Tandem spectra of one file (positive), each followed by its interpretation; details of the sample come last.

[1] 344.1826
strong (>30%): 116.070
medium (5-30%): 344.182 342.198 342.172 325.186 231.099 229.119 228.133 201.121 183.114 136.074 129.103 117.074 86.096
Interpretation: Best ion formula, uncertain: C15H26N3O6+. (p = 0.58). Retention 110 s.
Candidates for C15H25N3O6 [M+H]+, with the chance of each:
- Leu-Asp-Pro, CC(C)CC(N)C(=O)NC(CC(=O)O)C(=O)N1CCCC1C(=O)O (0.19)
- Asp-Ile-Pro, CCC(C)C(NC(=O)C(N)CC(=O)O)C(=O)N1CCCC1C(=O)O (0.08)
- Ile-Asp-Pro, CCC(C)C(N)C(=O)NC(CC(=O)O)C(=O)N1CCCC1C(=O)O (0.08)
- Asp-Leu-Pro, CC(C)CC(NC(=O)C(N)CC(=O)O)C(=O)N1CCCC1C(=O)O (0.05)
- Glu-Val-Pro, CC(C)C(NC(=O)C(N)CCC(=O)O)C(=O)N1CCCC1C(=O)O (0.04)
- not listed (0.56)
Peaks:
- 86.096 C5H12N+
- 116.070 C5H10NO2+
- 129.103 C6H13N2O+
- 183.114 C9H15N2O2+
- 229.119 C10H17N2O4+
- 231.099 C9H15N2O5+
- 344.182 precursor

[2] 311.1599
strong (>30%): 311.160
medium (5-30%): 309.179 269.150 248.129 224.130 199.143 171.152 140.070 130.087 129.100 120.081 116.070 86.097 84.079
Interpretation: Best ion formula, uncertain: C15H23N2O5+. A better scan would help confirm this. Retention 113 s.

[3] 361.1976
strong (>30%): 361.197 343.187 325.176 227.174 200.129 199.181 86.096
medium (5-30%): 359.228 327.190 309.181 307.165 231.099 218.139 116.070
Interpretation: Best ion formula, uncertain: C16H29N2O7+. A better scan would help confirm this. (p = 0.67). Retention 114 s.
Peaks:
- 86.096 C5H12N+
- 116.070 C5H10NO2+
- 199.181 C11H23N2O+
- 200.129 C10H18NO3+
- 218.139 C10H20NO4+
- 227.174 C12H23N2O2+
- 231.099 C9H15N2O5+
- 307.165 C16H23N2O4+
- 325.176 C16H25N2O5+
- 343.187 C16H27N2O6+
- 361.197 precursor

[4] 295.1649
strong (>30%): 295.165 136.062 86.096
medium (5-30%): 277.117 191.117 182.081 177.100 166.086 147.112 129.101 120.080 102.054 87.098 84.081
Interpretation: Likely H-Leu-Tyr-OH, CC(C)CC(N)C(=O)NC(Cc1ccc(O)cc1)C(=O)O or a close isomer (C15H22N2O4, [M+H]+). Likely class: Carboxylic acids and derivatives. (p = 0.78). Retention 114 s.
Candidates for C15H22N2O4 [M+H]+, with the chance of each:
- H-Leu-Tyr-OH, CC(C)CC(N)C(=O)NC(Cc1ccc(O)cc1)C(=O)O (0.20)
- Ile-Tyr, CCC(C)C(N)C(=O)NC(Cc1ccc(O)cc1)C(=O)O (0.10)
- not listed (0.70)
Peaks:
- 84.081 C5H10N+
- 86.096 C5H12N+
- 120.080 C8H10N+
- 129.101 C6H13N2O+
- 166.086 C9H12NO2+
- 182.081 C9H12NO3+
- 295.165 precursor

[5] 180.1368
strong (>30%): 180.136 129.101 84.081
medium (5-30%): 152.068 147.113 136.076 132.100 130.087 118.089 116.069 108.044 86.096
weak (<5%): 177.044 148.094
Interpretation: Small ions: 136.076 C8H10NO+, 84.081 C5H10N+. Retention 116 s.

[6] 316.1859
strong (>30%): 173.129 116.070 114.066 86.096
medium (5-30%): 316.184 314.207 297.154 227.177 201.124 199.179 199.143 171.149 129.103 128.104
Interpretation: C14H26N3O5+; most likely C14H25N3O5 as [M+H]+. No structure assigned. Likely class: Carboxylic acids and derivatives. (p = 0.82). Retention 116 s.
Candidates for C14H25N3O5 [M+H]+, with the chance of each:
- Leu-Ser-Pro, CC(C)CC(N)C(=O)NC(CO)C(=O)N1CCCC1C(=O)O (0.15)
- Thr-Val-Pro, CC(C)C(NC(=O)C(N)C(C)O)C(=O)N1CCCC1C(=O)O (0.14)
- Ser-Leu-Pro, CC(C)CC(NC(=O)C(N)CO)C(=O)N1CCCC1C(=O)O (0.12)
- Ser-Ile-Pro, CCC(C)C(NC(=O)C(N)CO)C(=O)N1CCCC1C(=O)O (0.09)
- Ile-Ser-Pro, CCC(C)C(N)C(=O)NC(CO)C(=O)N1CCCC1C(=O)O (0.05)
- not listed (0.45)
Peaks:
- 86.096 C5H12N+
- 114.066 C4H8N3O+
- 116.070 C5H10NO2+
- 129.103 C6H13N2O+
- 171.149 C9H19N2O+
- 173.129 C8H17N2O2+
- 199.143 C10H19N2O2+
- 201.124 C9H17N2O3+
- 316.184 precursor

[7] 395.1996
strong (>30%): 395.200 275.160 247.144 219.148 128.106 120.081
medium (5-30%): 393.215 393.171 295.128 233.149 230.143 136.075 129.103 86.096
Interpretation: Best ion formula, uncertain: C20H31N2O4S+. (p = 0.60). Retention 118 s.
Candidates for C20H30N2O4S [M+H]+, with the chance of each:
- CC(C)CC(NC(=O)C(S)C(C)C)C(=O)NC(Cc1ccccc1)C(=O)O (0.14)
- CCC(S)CC(=O)NC(CC(C)C)C(=O)NC(Cc1ccccc1)C(=O)O (0.08)
- not listed (0.78)
Peaks:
- 86.096 C5H12N+
- 120.081 C8H10N+
- 128.106 C7H14NO+
- 129.103 C6H13N2O+
- 136.075 C8H10NO+
- 233.149 C10H21N2O4+
- 247.144 C14H19N2O2+
- 395.200 precursor

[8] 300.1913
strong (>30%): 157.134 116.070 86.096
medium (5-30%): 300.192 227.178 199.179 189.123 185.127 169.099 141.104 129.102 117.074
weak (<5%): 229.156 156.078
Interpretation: Composition C14H26N3O4+; not identified further. A better scan would help confirm this. Retention 121 s.

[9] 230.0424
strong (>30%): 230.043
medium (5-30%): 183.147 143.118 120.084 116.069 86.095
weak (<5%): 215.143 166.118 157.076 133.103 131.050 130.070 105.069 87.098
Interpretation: Composition C10H9NNaO4+; not identified further. Another ion of the same compound would help confirm this. Retention 122 s.

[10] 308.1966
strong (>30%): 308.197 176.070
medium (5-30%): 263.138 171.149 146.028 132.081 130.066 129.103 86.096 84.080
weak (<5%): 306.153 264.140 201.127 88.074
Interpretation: Best ion formula, uncertain: C16H26N3O3+. (p = 0.64). Retention 125 s.
Peaks:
- 84.080 C5H10N+
- 86.096 C5H12N+
- 129.103 C6H13N2O+
- 130.066 C9H8N+
- 132.081 C9H10N+
- 171.149 C9H19N2O+
- 176.070 C10H10NO2+
- 201.127 C14H17O+
- 263.138 C14H19N2O3+
- 308.197 precursor

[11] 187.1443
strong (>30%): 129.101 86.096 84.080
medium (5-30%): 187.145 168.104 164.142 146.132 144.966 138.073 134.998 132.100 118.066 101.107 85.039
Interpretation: C9H19N2O2+; most likely C9H18N2O2 as [M+H]+. No structure assigned. A better scan would help confirm this. (p = 0.76). Retention 125 s.
Peaks:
- 84.080 C5H10N+
- 85.039 C3H5N2O+
- 86.096 C5H12N+
- 101.107 C5H13N2+
- 129.101 C6H13N2O+
- 187.145 precursor

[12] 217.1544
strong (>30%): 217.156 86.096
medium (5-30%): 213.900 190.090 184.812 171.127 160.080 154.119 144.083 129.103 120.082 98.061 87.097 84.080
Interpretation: Best ion formula, uncertain: C10H21N2O3+. Likely class: Carboxylic acids and derivatives. (p = 0.60). Retention 125 s.
Peaks:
- 84.080 C5H10N+
- 86.096 C5H12N+
- 129.103 C6H13N2O+
- 217.156 precursor

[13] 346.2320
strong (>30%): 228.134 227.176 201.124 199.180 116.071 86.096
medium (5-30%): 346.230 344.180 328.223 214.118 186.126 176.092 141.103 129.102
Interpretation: C16H32N3O5+; most likely C16H31N3O5 as [M+H]+. No structure assigned. A better scan would help confirm this. (p = 0.87). Retention 125 s.
Peaks:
- 86.096 C5H12N+
- 116.071 C5H10NO2+
- 129.102 C6H13N2O+
- 141.103 C7H13N2O+
- 176.092 C7H14NO4+
- 199.180 C11H23N2O+
- 201.124 C9H17N2O3+
- 214.118 C9H16N3O3+
- 227.176 C12H23N2O2+
- 228.134 C10H18N3O3+
- 328.223 C16H30N3O4+
- 346.230 precursor

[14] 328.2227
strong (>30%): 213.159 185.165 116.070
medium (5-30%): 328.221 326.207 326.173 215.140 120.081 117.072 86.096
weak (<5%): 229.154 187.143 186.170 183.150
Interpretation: [M+H]+ of C16H29N3O4; a weak lead is Leu-Val-Pro, CC(C)CC(N)C(=O)NC(C(=O)N1CCCC1C(=O)O)C(C)C or something close to it. Likely class: Carboxylic acids and derivatives. (p = 0.51). Retention 127 s.
Candidates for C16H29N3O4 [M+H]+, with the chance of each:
- Ile-Val-Pro, CCC(C)C(N)C(=O)NC(C(=O)N1CCCC1C(=O)O)C(C)C (0.10)
- Val-Ile-Pro, CCC(C)C(NC(=O)C(N)C(C)C)C(=O)N1CCCC1C(=O)O (0.08)
- Leu-Val-Pro, CC(C)CC(N)C(=O)NC(C(=O)N1CCCC1C(=O)O)C(C)C (0.06)
- Val-Leu-Pro, CC(C)CC(NC(=O)C(N)C(C)C)C(=O)N1CCCC1C(=O)O (0.04)
- not listed (0.72)
Peaks:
- 86.096 C5H12N+
- 116.070 C5H10NO2+
- 120.081 C8H10N+
- 183.150 C10H19N2O+
- 185.165 C10H21N2O+
- 213.159 C11H21N2O2+
- 215.140 C10H19N2O3+
- 328.221 precursor

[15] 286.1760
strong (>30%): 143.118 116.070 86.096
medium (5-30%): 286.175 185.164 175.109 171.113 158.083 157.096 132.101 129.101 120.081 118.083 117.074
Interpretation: C13H24N3O4+; most likely C13H23N3O4 as [M+H]+. No structure assigned. Likely class: Carboxylic acids and derivatives. (p = 0.84). Retention 128 s.
Candidates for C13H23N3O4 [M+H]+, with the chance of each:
- CC(C)CC(N)C(=O)NCC(=O)N1CCCC1C(=O)O (0.18)
- Ile-Gly-Pro, CCC(C)C(N)C(=O)NCC(=O)N1CCCC1C(=O)O (0.15)
- Gly-Leu-Pro, CC(C)CC(NC(=O)CN)C(=O)N1CCCC1C(=O)O (0.11)
- Gly-Ile-Pro, CCC(C)C(NC(=O)CN)C(=O)N1CCCC1C(=O)O (0.09)
- Val-Ala-Pro, CC(NC(=O)C(N)C(C)C)C(=O)N1CCCC1C(=O)O (0.04)
- not listed (0.43)
Peaks:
- 86.096 C5H12N+
- 120.081 C8H10N+
- 129.101 C6H13N2O+
- 132.101 C6H14NO2+
- 143.118 C7H15N2O+
- 171.113 C8H15N2O2+
- 185.164 C10H21N2O+
- 286.175 precursor

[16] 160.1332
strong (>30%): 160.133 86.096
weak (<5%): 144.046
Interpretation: Composition C8H18NO2+; not identified further. A better scan would help confirm this. (p = 0.98). Retention 129 s.
Peaks:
- 86.096 C5H12N+
- 160.133 precursor

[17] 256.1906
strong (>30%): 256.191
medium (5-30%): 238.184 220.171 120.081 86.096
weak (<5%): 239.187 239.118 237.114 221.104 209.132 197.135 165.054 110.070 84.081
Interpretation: Best ion formula, uncertain: C14H26NO3+. Retention 129 s.

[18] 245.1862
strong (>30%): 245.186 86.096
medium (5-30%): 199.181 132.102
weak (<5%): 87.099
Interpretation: [M+H]+ of C12H24N2O3; a weak lead is H-Leu-Ile-OH, CCC(C)C(NC(=O)C(N)CC(C)C)C(=O)O or something close to it. Likely class: Carboxylic acids and derivatives. (p = 0.52). Retention 129 s.
Candidates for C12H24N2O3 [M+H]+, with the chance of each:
- Isoleucylisoleucine, CCC(C)C(N)C(=O)NC(C(=O)O)C(C)CC (0.06)
- Leucylleucine, CC(C)CC(N)C(=O)NC(CC(C)C)C(=O)O (0.05)
- H-Leu-Ile-OH, CCC(C)C(NC(=O)C(N)CC(C)C)C(=O)O (0.05)
- H-Ile-Leu-OH, CCC(C)C(N)C(=O)NC(CC(C)C)C(=O)O (0.04)
- not listed (0.80)
Peaks:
- 86.096 C5H12N+
- 132.102 C6H14NO2+
- 199.181 C11H23N2O+
- 245.186 precursor

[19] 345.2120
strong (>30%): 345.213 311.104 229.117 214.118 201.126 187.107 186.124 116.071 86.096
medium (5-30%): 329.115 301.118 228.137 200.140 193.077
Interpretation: Best ion formula, uncertain: C15H29N4O5+. (p = 0.53). Retention 130 s.
Candidates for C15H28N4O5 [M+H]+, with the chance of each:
- Val-Asn-Ile, CCC(C)C(NC(=O)C(CC(N)=O)NC(=O)C(N)C(C)C)C(=O)O (0.04)
- Val-Asn-Leu, CC(C)CC(NC(=O)C(CC(N)=O)NC(=O)C(N)C(C)C)C(=O)O (0.04)
- Leu-Asn-Val, CC(C)CC(N)C(=O)NC(CC(N)=O)C(=O)NC(C(=O)O)C(C)C (0.03)
- not listed (0.89)
Peaks:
- 86.096 C5H12N+
- 116.071 C5H10NO2+
- 186.124 C8H16N3O2+
- 187.107 C8H15N2O3+
- 200.140 C9H18N3O2+
- 201.126 C12H15N3+•
- 214.118 C9H16N3O3+
- 229.117 C10H17N2O4+
- 345.213 precursor

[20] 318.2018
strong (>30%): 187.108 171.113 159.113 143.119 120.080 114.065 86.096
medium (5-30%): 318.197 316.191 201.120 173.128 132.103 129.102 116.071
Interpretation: C14H28N3O5+; most likely C14H27N3O5 as [M+H]+. No structure assigned. A better scan would help confirm this. (p = 0.93). Retention 131 s.
Peaks:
- 86.096 C5H12N+
- 116.071 C5H10NO2+
- 120.080 C8H10N+
- 129.102 C6H13N2O+
- 132.103 C6H14NO2+
- 143.119 C7H15N2O+
- 159.113 C7H15N2O2+
- 171.113 C8H15N2O2+
- 173.128 C8H17N2O2+
- 187.108 C8H15N2O3+

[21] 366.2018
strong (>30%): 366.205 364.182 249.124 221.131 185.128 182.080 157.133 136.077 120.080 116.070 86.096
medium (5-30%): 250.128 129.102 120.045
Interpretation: C18H28N3O5+; most likely C18H27N3O5 as [M+H]+. No structure assigned. (p = 0.79). Retention 133 s.
Candidates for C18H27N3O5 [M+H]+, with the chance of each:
- Leu-Ala-Tyr, CC(C)CC(N)C(=O)NC(C)C(=O)NC(Cc1ccc(O)cc1)C(=O)O (0.14)
- Ala-Leu-Tyr, CC(C)CC(NC(=O)C(C)N)C(=O)NC(Cc1ccc(O)cc1)C(=O)O (0.07)
- Ile-Ala-Tyr, CCC(C)C(N)C(=O)NC(C)C(=O)NC(Cc1ccc(O)cc1)C(=O)O (0.06)
- Ala-Ile-Tyr, CCC(C)C(NC(=O)C(C)N)C(=O)NC(Cc1ccc(O)cc1)C(=O)O (0.05)
- not listed (0.68)
Peaks:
- 86.096 C5H12N+
- 116.070 C5H10NO2+
- 120.045 C7H6NO+
- 120.080 C8H10N+
- 129.102 C6H13N2O+
- 136.077 C8H10NO+
- 157.133 C8H17N2O+
- 185.128 C9H17N2O2+
- 249.124 C13H17N2O3+
- 366.205 precursor

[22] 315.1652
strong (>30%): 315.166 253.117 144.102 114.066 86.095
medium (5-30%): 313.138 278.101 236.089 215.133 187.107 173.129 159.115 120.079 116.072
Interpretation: Small ions: 144.102 C7H14NO2+, 114.066 C4H8N3O+. Retention 133 s.

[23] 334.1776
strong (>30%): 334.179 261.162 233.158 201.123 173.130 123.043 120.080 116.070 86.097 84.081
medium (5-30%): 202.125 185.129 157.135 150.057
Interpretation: Best ion formula, uncertain: C14H28N3O4S+. A better scan would help confirm this. (p = 0.66). Retention 133 s.
Peaks:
- 84.081 C5H10N+
- 86.097 C5H12N+
- 116.070 C5H10NO2+
- 120.080 C8H10N+
- 123.043 C5H5N3O+•
- 157.135 C8H17N2O+
- 185.129 C9H17N2O2+
- 201.123 C9H17N2O3+
- 233.158 C12H25O2S+
- 334.179 precursor

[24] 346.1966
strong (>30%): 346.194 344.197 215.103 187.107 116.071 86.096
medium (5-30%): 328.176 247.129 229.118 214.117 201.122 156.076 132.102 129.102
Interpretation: Candidate ion formulas, none certain: C15H28N3O6+, score 0.78. If right, neutral C15H27N3O6, [M+H]+. If C15H28N3O6+: main product ions: 247.129 C10H19N2O5+, 229.118 C10H17N2O4+, 215.103 C9H15N2O4+, 187.107 C8H15N2O3+, 132.102 C6H14NO2+, 129.102 C6H13N2O+, 116.071 C5H10NO2+, 86.096 C5H12N+. Retention 134 s.

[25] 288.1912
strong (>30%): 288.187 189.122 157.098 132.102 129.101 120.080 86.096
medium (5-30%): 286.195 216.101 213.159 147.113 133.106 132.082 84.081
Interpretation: Precursor loses C2H5NO2 to 213.159. Small ions: 147.113 C6H15N2O2+, 132.102 C6H14NO2+, 120.080 C8H10N+, 86.096 C5H12N+, 84.081 C5H10N+. Retention 134 s.

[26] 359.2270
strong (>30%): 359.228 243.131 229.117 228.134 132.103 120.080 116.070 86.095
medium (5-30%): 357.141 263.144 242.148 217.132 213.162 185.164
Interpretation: Best ion formula, uncertain: C16H31N4O5+. A better scan would help confirm this. Retention 134 s.

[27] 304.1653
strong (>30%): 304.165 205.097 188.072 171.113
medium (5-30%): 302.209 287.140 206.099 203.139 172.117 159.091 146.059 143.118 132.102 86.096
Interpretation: Likely Val-trp, CC(C)C(N)C(=O)NC(Cc1c[nH]c2ccccc12)C(=O)O or a close isomer (C16H21N3O3, [M+H]+). Likely class: Carboxylic acids and derivatives. (p = 0.75). Retention 135 s.
Candidates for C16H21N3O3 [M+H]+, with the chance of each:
- Val-trp, CC(C)C(N)C(=O)NC(Cc1c[nH]c2ccccc12)C(=O)O (0.23)
- 2-(2-aminopentanoylamino)-3-(1H-indol-3-yl)propanoic acid, CCCC(N)C(=O)NC(Cc1c[nH]c2ccccc12)C(=O)O (0.19)
- not listed (0.58)
Peaks:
- 86.096 C5H12N+
- 132.102 C6H14NO2+
- 143.118 C7H15N2O+
- 146.059 C9H8NO+
- 159.091 C10H11N2+
- 171.113 C8H15N2O2+
- 205.097 C11H13N2O2+
- 287.140 C16H19N2O3+
- 304.165 precursor

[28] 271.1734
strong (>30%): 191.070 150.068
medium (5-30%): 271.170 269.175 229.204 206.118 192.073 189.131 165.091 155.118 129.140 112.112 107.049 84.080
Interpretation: Small ions: 112.112 C7H14N+, 84.080 C5H10N+. Retention 136 s.

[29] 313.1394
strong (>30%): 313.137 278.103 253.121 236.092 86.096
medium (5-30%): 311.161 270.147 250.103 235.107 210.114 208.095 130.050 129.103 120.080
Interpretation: Precursor loses H2O + NH3 to 278.103. Small ions: 130.050 C5H8NO3+, 120.080 C8H10N+, 86.096 C5H12N+. Retention 136 s.

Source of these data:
Source: Mus musculus
Acquired on: maXis
Extract: ethanol-water (9:1)
Health: TGFbrko
Method: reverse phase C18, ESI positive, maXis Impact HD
Treatment: normal chow diet
Material: feces
Strain: FVB
Time: 2-3 months
Antibiotics: none
Dataset: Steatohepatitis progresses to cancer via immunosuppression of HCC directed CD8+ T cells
